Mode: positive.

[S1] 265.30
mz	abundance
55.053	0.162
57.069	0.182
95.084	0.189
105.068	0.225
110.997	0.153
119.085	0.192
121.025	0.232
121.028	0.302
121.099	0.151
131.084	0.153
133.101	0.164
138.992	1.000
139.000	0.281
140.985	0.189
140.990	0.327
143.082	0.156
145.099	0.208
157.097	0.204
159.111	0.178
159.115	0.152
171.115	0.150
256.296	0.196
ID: Unknown. RT = 1825 s

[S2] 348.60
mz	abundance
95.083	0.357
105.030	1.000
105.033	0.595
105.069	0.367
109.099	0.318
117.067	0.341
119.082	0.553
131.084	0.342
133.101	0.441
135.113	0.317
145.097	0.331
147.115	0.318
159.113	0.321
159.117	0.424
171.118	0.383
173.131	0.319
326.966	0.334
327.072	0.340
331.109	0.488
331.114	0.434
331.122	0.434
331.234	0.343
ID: Fragments with one fitting formula: 105.033 C7H5O+. RT = 1822 s

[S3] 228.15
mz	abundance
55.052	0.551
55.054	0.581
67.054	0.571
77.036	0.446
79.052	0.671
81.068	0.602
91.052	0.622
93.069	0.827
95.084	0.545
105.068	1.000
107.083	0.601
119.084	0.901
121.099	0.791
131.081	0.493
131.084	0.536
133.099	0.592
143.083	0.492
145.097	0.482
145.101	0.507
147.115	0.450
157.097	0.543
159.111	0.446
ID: Fragments with one fitting formula: 55.054 C4H7+. RT = 1824 s

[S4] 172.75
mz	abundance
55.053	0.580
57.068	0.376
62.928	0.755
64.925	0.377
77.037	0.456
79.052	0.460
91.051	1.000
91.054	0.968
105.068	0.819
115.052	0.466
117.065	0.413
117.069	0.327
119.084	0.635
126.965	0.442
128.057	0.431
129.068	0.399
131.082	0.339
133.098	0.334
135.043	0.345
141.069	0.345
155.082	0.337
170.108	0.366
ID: Unassigned. RT = 1823 s

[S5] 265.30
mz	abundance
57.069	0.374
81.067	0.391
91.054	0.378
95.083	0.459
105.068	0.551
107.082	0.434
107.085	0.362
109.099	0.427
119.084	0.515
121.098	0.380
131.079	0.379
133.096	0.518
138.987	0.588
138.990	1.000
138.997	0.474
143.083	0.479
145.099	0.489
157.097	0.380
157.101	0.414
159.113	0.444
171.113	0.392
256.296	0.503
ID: Unassigned. RT = 1822 s

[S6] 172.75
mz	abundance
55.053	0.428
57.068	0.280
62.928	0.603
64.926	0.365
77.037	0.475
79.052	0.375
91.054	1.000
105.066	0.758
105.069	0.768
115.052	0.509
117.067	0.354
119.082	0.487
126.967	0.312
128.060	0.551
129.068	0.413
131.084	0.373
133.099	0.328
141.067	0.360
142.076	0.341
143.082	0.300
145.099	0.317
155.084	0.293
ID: Not annotated. RT = 1825 s

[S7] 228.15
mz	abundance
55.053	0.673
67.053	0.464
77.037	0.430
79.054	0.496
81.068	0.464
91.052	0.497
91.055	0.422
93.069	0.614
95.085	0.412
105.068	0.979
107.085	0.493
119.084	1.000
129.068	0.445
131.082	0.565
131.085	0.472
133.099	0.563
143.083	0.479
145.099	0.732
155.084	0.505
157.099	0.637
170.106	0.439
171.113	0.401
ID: Fragments with one fitting formula: 95.085 C7H11+. RT = 1822 s

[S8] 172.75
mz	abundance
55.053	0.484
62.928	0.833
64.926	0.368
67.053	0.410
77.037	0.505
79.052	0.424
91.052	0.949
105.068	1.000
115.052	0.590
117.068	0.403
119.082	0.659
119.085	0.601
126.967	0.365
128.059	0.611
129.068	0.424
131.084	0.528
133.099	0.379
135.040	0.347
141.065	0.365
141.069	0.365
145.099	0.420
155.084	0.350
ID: Not annotated. RT = 1821 s

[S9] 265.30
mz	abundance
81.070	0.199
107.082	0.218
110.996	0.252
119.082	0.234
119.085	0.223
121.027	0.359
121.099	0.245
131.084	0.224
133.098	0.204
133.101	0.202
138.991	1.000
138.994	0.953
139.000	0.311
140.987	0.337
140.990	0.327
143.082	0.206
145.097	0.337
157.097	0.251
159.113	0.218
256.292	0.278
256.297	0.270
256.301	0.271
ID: Unknown. RT = 1823 s

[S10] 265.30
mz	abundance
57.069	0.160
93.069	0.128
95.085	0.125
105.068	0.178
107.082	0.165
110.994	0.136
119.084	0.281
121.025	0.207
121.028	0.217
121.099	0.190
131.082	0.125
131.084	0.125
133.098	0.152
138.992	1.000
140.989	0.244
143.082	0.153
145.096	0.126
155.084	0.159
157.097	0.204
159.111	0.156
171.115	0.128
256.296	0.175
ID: Unknown. RT = 1824 s

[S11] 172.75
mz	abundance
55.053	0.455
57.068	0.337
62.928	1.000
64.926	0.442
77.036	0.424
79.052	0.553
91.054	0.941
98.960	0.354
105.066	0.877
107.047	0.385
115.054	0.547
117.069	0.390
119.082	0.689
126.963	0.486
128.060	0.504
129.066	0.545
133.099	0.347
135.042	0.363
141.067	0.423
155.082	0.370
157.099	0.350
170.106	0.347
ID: Unassigned. RT = 1823 s

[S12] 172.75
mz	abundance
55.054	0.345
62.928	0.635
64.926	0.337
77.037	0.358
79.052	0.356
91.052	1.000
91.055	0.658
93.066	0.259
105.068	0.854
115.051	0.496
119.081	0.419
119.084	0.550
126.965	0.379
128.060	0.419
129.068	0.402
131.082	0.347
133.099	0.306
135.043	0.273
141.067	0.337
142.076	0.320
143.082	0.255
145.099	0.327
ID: Unknown. RT = 1824 s

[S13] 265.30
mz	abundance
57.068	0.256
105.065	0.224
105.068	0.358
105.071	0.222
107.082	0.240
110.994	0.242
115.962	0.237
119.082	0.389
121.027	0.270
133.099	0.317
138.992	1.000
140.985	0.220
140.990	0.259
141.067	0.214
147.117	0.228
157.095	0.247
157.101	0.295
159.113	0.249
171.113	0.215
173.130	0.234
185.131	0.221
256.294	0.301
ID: No annotation. RT = 1823 s

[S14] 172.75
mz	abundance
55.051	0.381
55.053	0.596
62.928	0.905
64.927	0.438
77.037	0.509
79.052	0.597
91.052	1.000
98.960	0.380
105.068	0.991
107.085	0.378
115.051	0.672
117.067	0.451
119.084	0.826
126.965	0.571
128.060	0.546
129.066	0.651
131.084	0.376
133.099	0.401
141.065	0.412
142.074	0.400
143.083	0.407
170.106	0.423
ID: No annotation. RT = 1822 s

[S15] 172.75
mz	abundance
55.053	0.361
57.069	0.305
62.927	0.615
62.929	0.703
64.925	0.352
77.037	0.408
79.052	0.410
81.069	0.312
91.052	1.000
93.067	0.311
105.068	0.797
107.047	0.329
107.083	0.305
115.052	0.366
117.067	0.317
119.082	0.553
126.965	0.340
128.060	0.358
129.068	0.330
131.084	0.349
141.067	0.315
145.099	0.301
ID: Not annotated. RT = 1821 s

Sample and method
Organism listed for the study: Water
Method: in-house method, reversed-phase LC-HRMS
Material: river water passive sampler extract
Tags: Network
